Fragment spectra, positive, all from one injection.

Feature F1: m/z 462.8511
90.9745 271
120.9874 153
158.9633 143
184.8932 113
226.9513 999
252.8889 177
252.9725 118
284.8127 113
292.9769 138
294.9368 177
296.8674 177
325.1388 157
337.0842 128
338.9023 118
Reads as inorganic or metal-containing ion. This scan alone may not settle the call. Observed at 821 s.

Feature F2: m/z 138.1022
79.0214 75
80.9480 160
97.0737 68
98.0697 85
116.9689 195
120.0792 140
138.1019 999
Tentative composition C7H12N3+. This scan alone may not settle the call. Observed at 795 s.

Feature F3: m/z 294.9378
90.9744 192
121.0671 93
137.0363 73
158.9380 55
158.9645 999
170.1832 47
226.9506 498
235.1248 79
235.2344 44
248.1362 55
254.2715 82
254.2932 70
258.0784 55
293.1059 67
Reads as salt cluster ion (C4O4F6Na3+). Observed at 815 s.

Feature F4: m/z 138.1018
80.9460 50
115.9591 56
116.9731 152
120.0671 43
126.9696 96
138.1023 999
Tentative composition C7H12N3+. Observed at 806 s.

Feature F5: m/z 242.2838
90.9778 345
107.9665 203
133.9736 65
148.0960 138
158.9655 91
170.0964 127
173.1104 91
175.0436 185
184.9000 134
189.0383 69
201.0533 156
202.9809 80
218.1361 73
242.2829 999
Tentative composition C16H36N+. Much of the strong signal is not assigned to this ion. Observed at 810 s.

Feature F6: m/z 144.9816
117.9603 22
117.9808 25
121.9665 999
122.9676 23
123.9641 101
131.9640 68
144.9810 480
Reads as inorganic or metal-containing ion. Observed at 813 s.

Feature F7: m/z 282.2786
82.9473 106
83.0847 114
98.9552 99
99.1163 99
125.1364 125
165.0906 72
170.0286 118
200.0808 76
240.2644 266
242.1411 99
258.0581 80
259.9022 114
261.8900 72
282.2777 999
Tentative composition C18H36NO+. Observed at 826 s.

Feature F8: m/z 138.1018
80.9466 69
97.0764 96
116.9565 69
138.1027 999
Tentative composition C7H12N3+. Observed at 807 s.

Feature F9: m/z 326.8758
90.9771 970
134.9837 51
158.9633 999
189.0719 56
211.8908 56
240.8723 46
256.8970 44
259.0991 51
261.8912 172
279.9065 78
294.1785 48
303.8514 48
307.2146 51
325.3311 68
Reads as inorganic or metal-containing ion. Observed at 825 s.

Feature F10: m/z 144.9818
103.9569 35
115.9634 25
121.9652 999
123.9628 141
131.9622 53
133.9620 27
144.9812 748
Reads as inorganic or metal-containing ion. Observed at 810 s.

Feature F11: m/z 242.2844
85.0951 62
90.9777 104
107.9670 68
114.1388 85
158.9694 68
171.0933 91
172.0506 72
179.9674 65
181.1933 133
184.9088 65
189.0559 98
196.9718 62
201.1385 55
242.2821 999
Tentative composition C16H36N+. Observed at 820 s.

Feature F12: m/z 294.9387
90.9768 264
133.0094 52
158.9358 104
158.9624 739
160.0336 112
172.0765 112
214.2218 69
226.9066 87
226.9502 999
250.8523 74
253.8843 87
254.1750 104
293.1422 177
Reads as salt cluster ion (C4O4F6Na3+). Observed at 814 s.

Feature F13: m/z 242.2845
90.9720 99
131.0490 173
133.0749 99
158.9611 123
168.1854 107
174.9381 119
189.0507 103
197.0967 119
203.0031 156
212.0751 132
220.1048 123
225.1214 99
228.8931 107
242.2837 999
Tentative composition C16H36N+. Observed at 807 s.

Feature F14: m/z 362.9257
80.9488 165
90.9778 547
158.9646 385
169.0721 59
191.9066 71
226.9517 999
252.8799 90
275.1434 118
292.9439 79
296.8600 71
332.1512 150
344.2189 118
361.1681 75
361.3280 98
Reads as inorganic or metal-containing ion. Observed at 819 s.

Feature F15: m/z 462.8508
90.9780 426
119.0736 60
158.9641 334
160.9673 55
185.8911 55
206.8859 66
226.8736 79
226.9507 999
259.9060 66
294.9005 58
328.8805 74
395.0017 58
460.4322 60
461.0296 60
Reads as inorganic or metal-containing ion. Observed at 827 s.

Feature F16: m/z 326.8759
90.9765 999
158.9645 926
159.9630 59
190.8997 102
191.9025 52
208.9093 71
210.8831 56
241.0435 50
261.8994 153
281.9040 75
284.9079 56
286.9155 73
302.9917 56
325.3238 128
Reads as inorganic or metal-containing ion. This scan alone may not settle the call. Observed at 824 s.

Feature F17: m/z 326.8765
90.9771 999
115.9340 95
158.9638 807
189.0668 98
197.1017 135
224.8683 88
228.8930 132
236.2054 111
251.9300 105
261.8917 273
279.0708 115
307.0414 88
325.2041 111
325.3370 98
Reads as inorganic or metal-containing ion. This scan alone may not settle the call. Observed at 823 s.

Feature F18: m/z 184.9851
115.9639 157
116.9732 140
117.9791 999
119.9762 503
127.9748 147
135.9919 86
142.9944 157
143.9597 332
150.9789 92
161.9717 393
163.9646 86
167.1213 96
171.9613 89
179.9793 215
Reads as inorganic or metal-containing ion. Observed at 820 s.

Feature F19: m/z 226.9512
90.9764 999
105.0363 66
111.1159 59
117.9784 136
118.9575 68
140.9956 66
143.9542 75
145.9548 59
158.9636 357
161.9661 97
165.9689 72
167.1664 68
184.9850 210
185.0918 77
Reads as inorganic or metal-containing ion. Observed at 814 s.

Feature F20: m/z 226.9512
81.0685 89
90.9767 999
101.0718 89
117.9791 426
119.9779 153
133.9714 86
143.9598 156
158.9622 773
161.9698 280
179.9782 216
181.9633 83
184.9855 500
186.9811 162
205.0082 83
Reads as inorganic or metal-containing ion. This scan alone may not settle the call. Observed at 815 s.

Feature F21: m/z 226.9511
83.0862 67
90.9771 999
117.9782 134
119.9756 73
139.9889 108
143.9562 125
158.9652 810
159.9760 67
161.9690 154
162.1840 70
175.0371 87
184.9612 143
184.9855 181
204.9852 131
Reads as inorganic or metal-containing ion. Observed at 815 s.

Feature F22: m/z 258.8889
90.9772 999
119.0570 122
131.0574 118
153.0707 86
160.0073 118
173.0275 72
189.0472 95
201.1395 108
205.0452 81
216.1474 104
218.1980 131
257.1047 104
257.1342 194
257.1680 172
Reads as inorganic or metal-containing ion. This scan alone may not settle the call. Observed at 826 s.

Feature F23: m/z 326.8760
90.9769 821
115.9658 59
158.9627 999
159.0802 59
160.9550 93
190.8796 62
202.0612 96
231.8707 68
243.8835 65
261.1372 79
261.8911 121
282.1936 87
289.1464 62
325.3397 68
Reads as inorganic or metal-containing ion. This scan alone may not settle the call. Observed at 822 s.

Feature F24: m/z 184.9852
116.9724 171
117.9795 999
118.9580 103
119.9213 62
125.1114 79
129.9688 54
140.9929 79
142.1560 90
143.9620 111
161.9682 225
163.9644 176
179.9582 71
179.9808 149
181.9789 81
Reads as inorganic or metal-containing ion. Observed at 818 s.

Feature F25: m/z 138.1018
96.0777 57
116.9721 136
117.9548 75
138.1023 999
Ion formula C7H12N3+; adduct and structure open. This scan alone may not settle the call. Observed at 808 s.

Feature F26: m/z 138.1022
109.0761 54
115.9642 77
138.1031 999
Ion formula C7H12N3+; adduct and structure open. This scan alone may not settle the call. Observed at 797 s.

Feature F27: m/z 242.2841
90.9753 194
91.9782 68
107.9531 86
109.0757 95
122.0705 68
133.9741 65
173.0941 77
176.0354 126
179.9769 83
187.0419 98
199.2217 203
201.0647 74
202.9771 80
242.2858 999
Tentative composition C16H36N+. Observed at 814 s.

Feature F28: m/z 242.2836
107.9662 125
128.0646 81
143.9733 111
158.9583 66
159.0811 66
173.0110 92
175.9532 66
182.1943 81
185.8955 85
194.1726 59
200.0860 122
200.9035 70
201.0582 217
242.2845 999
Tentative composition C16H36N+. This scan alone may not settle the call. Observed at 816 s.

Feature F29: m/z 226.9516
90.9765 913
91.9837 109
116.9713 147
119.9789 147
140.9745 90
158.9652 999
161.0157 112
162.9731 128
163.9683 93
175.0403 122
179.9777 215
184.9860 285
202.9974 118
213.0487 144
Reads as inorganic or metal-containing ion. This scan alone may not settle the call. Observed at 813 s.

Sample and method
Organism: Citrus sinensis
Instrument: maXis 4G
Preparation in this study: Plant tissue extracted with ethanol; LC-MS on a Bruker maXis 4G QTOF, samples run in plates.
This injection: genotype: rootstock: Sour Orange; material: Budwood; health: Survivor; hlb disease rating: 1.5; strain: Parson Brown
Study: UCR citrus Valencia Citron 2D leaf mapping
